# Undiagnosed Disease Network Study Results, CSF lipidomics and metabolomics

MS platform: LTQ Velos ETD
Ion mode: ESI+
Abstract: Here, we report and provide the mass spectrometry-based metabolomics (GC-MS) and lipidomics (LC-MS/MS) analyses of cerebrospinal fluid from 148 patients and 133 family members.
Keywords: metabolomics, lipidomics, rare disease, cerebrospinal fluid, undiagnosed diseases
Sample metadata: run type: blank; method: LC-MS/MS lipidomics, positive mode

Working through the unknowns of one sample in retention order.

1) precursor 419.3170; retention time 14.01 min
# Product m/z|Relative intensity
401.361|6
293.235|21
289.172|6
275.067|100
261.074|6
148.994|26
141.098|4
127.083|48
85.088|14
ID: Best ion formula, uncertain: C26H43O4+. Some main peaks are unassigned, so the spectrum may be mixed.

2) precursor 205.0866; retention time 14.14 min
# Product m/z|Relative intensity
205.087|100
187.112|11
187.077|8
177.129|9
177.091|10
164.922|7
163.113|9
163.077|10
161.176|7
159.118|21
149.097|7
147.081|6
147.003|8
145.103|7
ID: Best ion formula, uncertain: C12H13O3+.

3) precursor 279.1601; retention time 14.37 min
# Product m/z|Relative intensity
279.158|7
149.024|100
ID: Likely formula C16H22O4 ([M+H]+, ion C16H23O4+).
Assigned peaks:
279.158: C16H23O4+ precursor
149.024: C8H5O3+
Structure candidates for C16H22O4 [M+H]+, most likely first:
0.26 Dibutyl phthalate, CCCCOC(=O)c1ccccc1C(=O)OCCCC
0.05 Octyl hydrogen phthalate, CCCCCCCCOC(=O)c1ccccc1C(=O)O
0.05 Diisobutyl phthalate, CC(C)COC(=O)c1ccccc1C(=O)OCC(C)C
0.64 something else

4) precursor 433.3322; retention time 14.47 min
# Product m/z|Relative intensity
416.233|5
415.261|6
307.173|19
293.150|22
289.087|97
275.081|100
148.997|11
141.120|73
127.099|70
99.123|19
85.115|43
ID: Best ion formula, uncertain: C27H45O4+. A better scan would help confirm this. Some main peaks are unassigned, so the spectrum may be mixed.

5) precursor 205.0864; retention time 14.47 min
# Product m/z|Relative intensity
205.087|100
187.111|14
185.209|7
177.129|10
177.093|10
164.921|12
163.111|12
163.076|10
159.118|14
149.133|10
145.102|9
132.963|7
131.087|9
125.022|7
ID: Best ion formula, uncertain: C12H13O3+. A better scan would help confirm this.

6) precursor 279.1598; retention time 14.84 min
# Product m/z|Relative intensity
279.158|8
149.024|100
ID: Likely formula C16H22O4 ([M+H]+, ion C16H23O4+).
Assigned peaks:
279.158: C16H23O4+ precursor
149.024: C8H5O3+
Structure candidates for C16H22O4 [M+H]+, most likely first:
0.26 Dibutyl phthalate, CCCCOC(=O)c1ccccc1C(=O)OCCCC
0.06 Octyl hydrogen phthalate, CCCCCCCCOC(=O)c1ccccc1C(=O)O
0.06 Diisobutyl phthalate, CC(C)COC(=O)c1ccccc1C(=O)OCC(C)C
0.62 something else

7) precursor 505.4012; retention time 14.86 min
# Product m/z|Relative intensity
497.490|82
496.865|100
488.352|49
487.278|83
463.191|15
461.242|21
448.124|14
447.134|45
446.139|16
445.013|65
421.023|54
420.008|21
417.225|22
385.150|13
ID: Best ion formula, uncertain: C30H53N2O4+. A better scan would help confirm this. Some main peaks are unassigned, so the spectrum may be mixed.

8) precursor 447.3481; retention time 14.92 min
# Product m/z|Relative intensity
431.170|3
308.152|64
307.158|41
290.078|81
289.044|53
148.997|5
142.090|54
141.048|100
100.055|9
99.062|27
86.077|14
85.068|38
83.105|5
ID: Best ion formula, uncertain: C28H47O4+. Some main peaks are unassigned, so the spectrum may be mixed.

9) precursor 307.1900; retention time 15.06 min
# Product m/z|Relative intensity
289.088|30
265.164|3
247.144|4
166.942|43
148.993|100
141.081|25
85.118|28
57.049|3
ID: Ion formula C18H27O4+; adduct and structure open. A better scan would help confirm this. Some main peaks are unassigned, so the spectrum may be mixed.

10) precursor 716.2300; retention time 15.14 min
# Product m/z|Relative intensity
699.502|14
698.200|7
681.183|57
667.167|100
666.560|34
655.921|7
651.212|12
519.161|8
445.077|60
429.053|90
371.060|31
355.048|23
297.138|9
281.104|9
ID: Likely siloxane background ion. A better scan would help confirm this.

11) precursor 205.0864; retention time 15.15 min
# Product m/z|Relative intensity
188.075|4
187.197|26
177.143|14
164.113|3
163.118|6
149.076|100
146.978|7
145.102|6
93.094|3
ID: Best ion formula, uncertain: C12H13O3+. A better scan would help confirm this. Some main peaks are unassigned, so the spectrum may be mixed.

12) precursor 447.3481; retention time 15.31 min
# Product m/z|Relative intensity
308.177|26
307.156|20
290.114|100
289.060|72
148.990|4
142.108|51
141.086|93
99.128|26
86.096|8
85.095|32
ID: Best ion formula, uncertain: C28H47O4+. A better scan would help confirm this. Some main peaks are unassigned, so the spectrum may be mixed.

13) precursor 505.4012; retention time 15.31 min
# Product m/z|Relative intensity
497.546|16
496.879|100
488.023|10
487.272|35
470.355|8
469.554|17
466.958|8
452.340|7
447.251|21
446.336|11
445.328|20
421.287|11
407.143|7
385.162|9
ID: Best ion formula, uncertain: C30H53N2O4+. A better scan would help confirm this. Some main peaks are unassigned, so the spectrum may be mixed.

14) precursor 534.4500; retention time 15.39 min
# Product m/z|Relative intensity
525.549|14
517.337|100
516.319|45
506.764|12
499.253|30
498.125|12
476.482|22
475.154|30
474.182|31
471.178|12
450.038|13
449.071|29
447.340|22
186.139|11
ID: Best ion formula, uncertain: C33H60NO4+. A better scan would help confirm this. Some main peaks are unassigned, so the spectrum may be mixed.

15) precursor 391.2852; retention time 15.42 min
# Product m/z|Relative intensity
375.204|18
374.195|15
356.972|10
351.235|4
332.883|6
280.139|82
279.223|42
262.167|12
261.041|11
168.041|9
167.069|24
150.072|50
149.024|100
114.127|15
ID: Best ion formula, uncertain: C24H39O4+. Some main peaks are unassigned, so the spectrum may be mixed.

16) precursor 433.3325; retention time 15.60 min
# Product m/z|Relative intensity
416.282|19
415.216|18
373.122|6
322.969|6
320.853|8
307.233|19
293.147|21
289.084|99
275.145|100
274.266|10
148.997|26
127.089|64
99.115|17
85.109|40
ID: Best ion formula, uncertain: C27H45O4+. Some main peaks are unassigned, so the spectrum may be mixed.

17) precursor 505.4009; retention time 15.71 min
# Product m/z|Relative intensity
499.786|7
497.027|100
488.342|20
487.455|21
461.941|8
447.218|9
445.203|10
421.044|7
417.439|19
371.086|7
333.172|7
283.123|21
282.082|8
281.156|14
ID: Best ion formula, uncertain: C30H53N2O4+. A better scan would help confirm this. Some main peaks are unassigned, so the spectrum may be mixed.

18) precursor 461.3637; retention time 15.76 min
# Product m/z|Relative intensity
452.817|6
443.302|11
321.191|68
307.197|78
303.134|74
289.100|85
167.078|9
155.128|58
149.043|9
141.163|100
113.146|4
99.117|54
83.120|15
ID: Best ion formula, uncertain: C29H49O4+. A better scan would help confirm this. Some main peaks are unassigned, so the spectrum may be mixed.

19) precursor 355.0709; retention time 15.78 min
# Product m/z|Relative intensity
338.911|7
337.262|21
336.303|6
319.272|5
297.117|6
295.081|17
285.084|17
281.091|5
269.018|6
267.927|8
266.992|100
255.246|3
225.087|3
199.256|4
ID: Likely siloxane background ion. A better scan would help confirm this.

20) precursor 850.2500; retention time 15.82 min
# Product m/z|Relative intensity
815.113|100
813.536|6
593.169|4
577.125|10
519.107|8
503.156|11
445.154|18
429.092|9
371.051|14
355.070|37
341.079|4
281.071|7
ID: Likely siloxane background ion. A better scan would help confirm this.

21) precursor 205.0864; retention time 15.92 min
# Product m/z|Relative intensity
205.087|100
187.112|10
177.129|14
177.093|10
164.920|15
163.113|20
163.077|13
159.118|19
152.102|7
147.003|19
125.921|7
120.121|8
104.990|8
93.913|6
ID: Best ion formula, uncertain: C12H13O3+. A better scan would help confirm this.

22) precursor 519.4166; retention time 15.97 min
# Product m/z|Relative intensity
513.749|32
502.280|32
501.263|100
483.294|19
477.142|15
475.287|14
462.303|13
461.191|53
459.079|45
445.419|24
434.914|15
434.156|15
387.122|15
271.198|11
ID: Best ion formula, uncertain: C31H55N2O4+. A better scan would help confirm this. Some main peaks are unassigned, so the spectrum may be mixed.

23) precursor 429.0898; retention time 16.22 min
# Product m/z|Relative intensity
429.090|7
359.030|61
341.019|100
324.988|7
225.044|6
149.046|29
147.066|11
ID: Likely siloxane background ion.

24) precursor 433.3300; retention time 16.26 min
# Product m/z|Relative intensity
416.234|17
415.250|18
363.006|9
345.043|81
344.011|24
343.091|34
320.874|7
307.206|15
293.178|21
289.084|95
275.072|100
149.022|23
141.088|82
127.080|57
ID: Best ion formula, uncertain: C27H45O4+. A better scan would help confirm this. Some main peaks are unassigned, so the spectrum may be mixed.

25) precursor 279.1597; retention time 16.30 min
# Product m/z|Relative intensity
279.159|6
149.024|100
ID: Likely formula C16H22O4 ([M+H]+, ion C16H23O4+).
Assigned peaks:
279.159: C16H23O4+ precursor
149.024: C8H5O3+
Structure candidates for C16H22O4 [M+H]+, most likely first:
0.26 Dibutyl phthalate, CCCCOC(=O)c1ccccc1C(=O)OCCCC
0.06 Octyl hydrogen phthalate, CCCCCCCCOC(=O)c1ccccc1C(=O)O
0.05 Diisobutyl phthalate, CC(C)COC(=O)c1ccccc1C(=O)OCC(C)C
0.63 something else

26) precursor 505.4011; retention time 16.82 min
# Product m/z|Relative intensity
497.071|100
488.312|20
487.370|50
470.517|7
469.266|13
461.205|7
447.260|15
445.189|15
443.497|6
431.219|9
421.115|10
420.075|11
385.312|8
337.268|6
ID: Best ion formula, uncertain: C30H53N2O4+. A better scan would help confirm this. Some main peaks are unassigned, so the spectrum may be mixed.

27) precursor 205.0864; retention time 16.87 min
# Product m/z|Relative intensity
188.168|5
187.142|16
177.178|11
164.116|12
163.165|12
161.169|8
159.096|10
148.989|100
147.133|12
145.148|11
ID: Best ion formula, uncertain: C12H13O3+. A better scan would help confirm this. Some main peaks are unassigned, so the spectrum may be mixed.

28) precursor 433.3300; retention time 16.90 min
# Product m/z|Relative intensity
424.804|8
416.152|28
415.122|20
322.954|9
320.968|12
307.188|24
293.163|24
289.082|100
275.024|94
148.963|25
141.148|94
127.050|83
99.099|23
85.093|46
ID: Best ion formula, uncertain: C27H45O4+. A better scan would help confirm this. Some main peaks are unassigned, so the spectrum may be mixed.

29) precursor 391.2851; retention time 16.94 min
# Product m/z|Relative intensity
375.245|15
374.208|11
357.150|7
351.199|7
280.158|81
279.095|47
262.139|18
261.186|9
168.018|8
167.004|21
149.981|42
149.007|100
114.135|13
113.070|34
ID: Best ion formula, uncertain: C24H39O4+. A better scan would help confirm this. Some main peaks are unassigned, so the spectrum may be mixed.
